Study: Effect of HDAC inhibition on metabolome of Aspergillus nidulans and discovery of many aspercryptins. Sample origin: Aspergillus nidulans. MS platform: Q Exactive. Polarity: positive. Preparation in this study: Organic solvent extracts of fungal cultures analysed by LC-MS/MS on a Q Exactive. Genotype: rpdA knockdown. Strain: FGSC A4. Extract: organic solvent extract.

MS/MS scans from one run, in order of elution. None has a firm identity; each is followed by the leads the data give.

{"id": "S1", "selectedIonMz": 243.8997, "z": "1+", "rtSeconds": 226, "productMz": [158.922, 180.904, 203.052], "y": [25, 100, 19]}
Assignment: Reads as inorganic or metal-containing ion.

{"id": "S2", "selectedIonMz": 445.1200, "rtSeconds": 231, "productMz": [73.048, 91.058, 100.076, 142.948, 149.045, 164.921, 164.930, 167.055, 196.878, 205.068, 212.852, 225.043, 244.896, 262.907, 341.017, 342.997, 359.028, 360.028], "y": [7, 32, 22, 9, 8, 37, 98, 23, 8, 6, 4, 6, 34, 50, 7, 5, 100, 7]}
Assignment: Best ion formula, uncertain: C20H26KN2O5S+. Much of the strong signal is not assigned to this ion.

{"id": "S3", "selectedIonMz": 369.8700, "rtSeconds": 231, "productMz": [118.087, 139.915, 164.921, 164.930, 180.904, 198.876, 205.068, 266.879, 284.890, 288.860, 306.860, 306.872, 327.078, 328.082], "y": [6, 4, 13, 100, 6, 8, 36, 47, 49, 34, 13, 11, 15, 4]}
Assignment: Reads as inorganic or metal-containing ion.

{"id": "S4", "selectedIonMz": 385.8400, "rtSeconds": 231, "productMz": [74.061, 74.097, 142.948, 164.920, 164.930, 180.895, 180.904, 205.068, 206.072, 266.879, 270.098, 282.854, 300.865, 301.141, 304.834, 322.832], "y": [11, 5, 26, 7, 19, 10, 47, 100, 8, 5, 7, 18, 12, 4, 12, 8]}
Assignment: Reads as inorganic or metal-containing ion.

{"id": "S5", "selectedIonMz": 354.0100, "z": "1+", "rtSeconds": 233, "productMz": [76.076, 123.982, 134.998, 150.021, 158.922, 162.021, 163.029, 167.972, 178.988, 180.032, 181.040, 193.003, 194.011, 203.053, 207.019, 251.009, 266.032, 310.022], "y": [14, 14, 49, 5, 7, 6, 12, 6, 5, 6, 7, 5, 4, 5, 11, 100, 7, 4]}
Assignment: Likely iron adduct ion: FeC9H16NO10+.

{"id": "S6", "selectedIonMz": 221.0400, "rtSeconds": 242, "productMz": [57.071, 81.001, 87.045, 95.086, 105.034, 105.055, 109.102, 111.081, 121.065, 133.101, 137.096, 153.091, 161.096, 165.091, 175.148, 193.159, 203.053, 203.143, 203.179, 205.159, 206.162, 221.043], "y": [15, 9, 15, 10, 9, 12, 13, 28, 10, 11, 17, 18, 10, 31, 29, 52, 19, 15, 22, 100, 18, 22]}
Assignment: Fragments with one fitting formula: 121.065 C8H9O+.

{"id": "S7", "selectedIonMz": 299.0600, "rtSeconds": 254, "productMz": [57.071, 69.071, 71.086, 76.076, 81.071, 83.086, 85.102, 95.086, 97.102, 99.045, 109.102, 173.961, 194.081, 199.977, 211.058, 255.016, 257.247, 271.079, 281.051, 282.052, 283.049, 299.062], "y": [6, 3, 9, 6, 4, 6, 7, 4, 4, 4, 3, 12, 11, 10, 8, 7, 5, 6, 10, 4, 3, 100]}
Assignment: Neutral losses: H2O to 281.051. Fragments with one fitting formula: 109.102 C8H13+, 99.045 C5H7O2+, 97.102 C7H13+, 95.086 C7H11+, 85.102 C6H13+, 83.086 C6H11+, 81.071 C6H9+, 76.076 C3H10NO+, 71.086 C5H11+, 69.071 C5H9+.

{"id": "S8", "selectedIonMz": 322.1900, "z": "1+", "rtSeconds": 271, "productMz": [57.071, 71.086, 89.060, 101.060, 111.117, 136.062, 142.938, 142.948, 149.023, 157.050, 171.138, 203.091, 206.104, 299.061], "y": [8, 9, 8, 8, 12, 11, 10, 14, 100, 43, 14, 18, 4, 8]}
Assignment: Fragments with one fitting formula: 111.117 C8H15+, 101.060 C5H9O2+, 89.060 C4H9O2+, 71.086 C5H11+.

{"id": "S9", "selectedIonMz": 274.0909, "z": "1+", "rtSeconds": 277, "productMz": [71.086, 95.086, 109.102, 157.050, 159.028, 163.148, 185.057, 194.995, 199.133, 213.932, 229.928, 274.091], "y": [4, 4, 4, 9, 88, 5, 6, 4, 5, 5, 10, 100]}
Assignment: Likely formula C10H13N5O3 ([M+Na]+, ion C10H13N5NaO3+). This ion alone may not settle the call.
Annotated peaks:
  71.086 C5H11+
  95.086 C7H11+
  157.050 C6H6N4Na+
  159.028 C5H4N4NaO+
  274.091 C10H13N5NaO3+ precursor

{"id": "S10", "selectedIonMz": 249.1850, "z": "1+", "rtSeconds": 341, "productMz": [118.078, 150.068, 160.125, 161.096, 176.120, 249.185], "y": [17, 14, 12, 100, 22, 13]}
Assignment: Likely formula C16H24O2 ([M+H]+, ion C16H25O2+).
Annotated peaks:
  118.078 C9H10+•
  150.068 C9H10O2+•
  160.125 C12H16+•
  161.096 C11H13O+ (loss of C5H12O)
  176.120 C12H16O+•
  249.185 C16H25O2+ precursor

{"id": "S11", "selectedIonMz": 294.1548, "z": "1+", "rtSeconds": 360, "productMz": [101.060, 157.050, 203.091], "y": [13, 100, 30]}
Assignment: Likely Triethyl citrate, CCOC(=O)CC(O)(CC(=O)OCC)C(=O)OCC or a close isomer (C12H20O7, [M+NH4]+). Likely class: Carboxylic acids and derivatives.
Structure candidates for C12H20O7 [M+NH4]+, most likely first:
  42% Triethyl citrate, CCOC(=O)CC(O)(CC(=O)OCC)C(=O)OCC
  58% other
Annotated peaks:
  101.060 C5H9O2+
  157.050 C7H9O4+
  203.091 C9H15O5+ (loss of C3H9NO2)

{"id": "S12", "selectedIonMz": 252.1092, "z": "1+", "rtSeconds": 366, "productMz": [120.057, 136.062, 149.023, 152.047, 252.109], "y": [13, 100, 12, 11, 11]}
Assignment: Tentatively Deoxyadenosine, Nc1ncnc2c1ncn2C1CC(O)C(CO)O1 (C10H13N5O3, [M+H]+).
Structure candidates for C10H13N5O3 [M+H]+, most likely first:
  53% Deoxyadenosine, Nc1ncnc2c1ncn2C1CC(O)C(CO)O1
  5% 5'-deoxyadenosine, CC1OC(n2cnc3c(N)ncnc32)C(O)C1O
  42% other
Annotated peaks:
  136.062 C5H6N5+
  152.047 C6H6N3O2+
  252.109 C10H14N5O3+ precursor

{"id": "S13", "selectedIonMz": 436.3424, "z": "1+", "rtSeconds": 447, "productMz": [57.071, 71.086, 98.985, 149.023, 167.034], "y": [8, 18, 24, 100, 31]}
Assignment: Likely formula C26H42O4 ([M+NH4]+, ion C26H46NO4+). Likely class: Benzene and substituted derivatives.
Structure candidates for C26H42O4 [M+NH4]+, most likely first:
  11% Dinonyl phthalate, CCCCCCCCCOC(=O)c1ccccc1C(=O)OCCCCCCCCC
  5% Octyl decyl phthalate, CCCCCCCCCCOC(=O)c1ccccc1C(=O)OCCCCCCCC
  4% 1-O-heptyl 2-O-undecyl benzene-1,2-dicarboxylate, CCCCCCCCCCCOC(=O)c1ccccc1C(=O)OCCCCCCC
  3% bis(2-ethylheptyl) benzene-1,2-dicarboxylate, CCCCCC(CC)COC(=O)c1ccccc1C(=O)OCC(CC)CCCCC
  77% other
Annotated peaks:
  57.071 C4H9+
  71.086 C5H11+
  149.023 C8H5O3+
  167.034 C8H7O4+

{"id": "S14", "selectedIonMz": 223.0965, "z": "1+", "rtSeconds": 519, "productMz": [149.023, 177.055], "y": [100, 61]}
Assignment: Likely Diethyl phthalate, CCOC(=O)c1ccccc1C(=O)OCC or a close isomer (C12H14O4, [M+H]+).
Structure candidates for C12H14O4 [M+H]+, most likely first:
  43% Diethyl phthalate, CCOC(=O)c1ccccc1C(=O)OCC
  57% other
Annotated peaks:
  149.023 C8H5O3+ (loss of C4H10O)
  177.055 C10H9O3+ (loss of C2H6O)

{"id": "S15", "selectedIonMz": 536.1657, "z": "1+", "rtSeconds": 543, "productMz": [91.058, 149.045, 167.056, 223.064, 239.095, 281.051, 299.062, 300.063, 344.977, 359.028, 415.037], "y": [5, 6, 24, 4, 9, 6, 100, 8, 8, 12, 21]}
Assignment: Reads as siloxane background ion.

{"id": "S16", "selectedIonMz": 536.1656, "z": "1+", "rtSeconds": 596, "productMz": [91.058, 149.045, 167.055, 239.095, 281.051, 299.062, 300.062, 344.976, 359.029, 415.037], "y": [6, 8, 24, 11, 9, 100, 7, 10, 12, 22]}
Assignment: Reads as siloxane background ion.

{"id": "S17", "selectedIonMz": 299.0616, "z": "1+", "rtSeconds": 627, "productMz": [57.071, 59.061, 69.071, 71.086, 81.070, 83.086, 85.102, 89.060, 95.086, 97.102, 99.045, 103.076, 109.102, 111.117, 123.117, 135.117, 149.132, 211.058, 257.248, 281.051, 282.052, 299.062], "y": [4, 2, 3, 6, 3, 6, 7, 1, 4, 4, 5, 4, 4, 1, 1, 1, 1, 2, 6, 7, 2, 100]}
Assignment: Neutral losses: H2O to 281.051. Fragments with one fitting formula: 99.045 C5H7O2+, 97.102 C7H13+, 95.086 C7H11+, 89.060 C4H9O2+, 85.102 C6H13+, 83.086 C6H11+, 81.070 C6H9+, 71.086 C5H11+, 69.071 C5H9+. Often a marker: 89.060 (polyethylene glycol unit); isomers are possible.

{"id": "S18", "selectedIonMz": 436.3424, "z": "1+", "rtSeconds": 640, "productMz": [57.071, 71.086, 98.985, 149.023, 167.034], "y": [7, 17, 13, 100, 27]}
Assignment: Likely formula C26H42O4 ([M+NH4]+, ion C26H46NO4+). Likely class: Benzene and substituted derivatives.
Structure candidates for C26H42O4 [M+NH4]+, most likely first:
  11% Dinonyl phthalate, CCCCCCCCCOC(=O)c1ccccc1C(=O)OCCCCCCCCC
  5% Octyl decyl phthalate, CCCCCCCCCCOC(=O)c1ccccc1C(=O)OCCCCCCCC
  4% 1-O-heptyl 2-O-undecyl benzene-1,2-dicarboxylate, CCCCCCCCCCCOC(=O)c1ccccc1C(=O)OCCCCCCC
  3% bis(2-ethylheptyl) benzene-1,2-dicarboxylate, CCCCCC(CC)COC(=O)c1ccccc1C(=O)OCC(CC)CCCCC
  77% other
Annotated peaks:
  57.071 C4H9+
  71.086 C5H11+
  149.023 C8H5O3+
  167.034 C8H7O4+

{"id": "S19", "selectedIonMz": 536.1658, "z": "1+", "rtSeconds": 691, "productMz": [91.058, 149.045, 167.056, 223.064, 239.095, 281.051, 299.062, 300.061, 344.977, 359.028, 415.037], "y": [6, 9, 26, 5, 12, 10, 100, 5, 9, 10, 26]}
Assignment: Reads as siloxane background ion.

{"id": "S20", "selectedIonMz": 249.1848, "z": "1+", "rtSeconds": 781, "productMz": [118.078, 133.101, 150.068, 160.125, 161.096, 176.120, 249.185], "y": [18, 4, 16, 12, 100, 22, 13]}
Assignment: Likely formula C16H24O2 ([M+H]+, ion C16H25O2+).
Annotated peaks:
  118.078 C9H10+•
  133.101 C10H13+
  150.068 C9H10O2+•
  160.125 C12H16+•
  161.096 C11H13O+ (loss of C5H12O)
  176.120 C12H16O+•
  249.185 C16H25O2+ precursor

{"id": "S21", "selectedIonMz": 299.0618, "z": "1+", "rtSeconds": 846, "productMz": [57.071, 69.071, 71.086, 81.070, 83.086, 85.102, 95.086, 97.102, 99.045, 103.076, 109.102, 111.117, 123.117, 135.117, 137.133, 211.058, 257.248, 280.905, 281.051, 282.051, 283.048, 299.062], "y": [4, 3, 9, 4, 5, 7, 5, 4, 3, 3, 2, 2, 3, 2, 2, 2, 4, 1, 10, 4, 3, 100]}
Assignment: Neutral losses: H2O to 281.051. Fragments with one fitting formula: 99.045 C5H7O2+, 97.102 C7H13+, 95.086 C7H11+, 85.102 C6H13+, 83.086 C6H11+, 81.070 C6H9+, 71.086 C5H11+, 69.071 C5H9+.

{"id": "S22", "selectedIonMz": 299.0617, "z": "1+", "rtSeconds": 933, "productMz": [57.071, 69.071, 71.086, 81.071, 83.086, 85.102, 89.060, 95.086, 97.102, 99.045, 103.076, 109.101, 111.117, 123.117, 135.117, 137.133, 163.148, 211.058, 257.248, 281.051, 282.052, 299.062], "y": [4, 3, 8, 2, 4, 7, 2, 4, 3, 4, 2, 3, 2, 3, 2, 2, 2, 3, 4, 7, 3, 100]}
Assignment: Fragments with one fitting formula: 99.045 C5H7O2+, 97.102 C7H13+, 95.086 C7H11+, 89.060 C4H9O2+, 85.102 C6H13+, 83.086 C6H11+, 81.071 C6H9+, 71.086 C5H11+, 69.071 C5H9+. Often a marker: 89.060 (polyethylene glycol unit); isomers are possible.
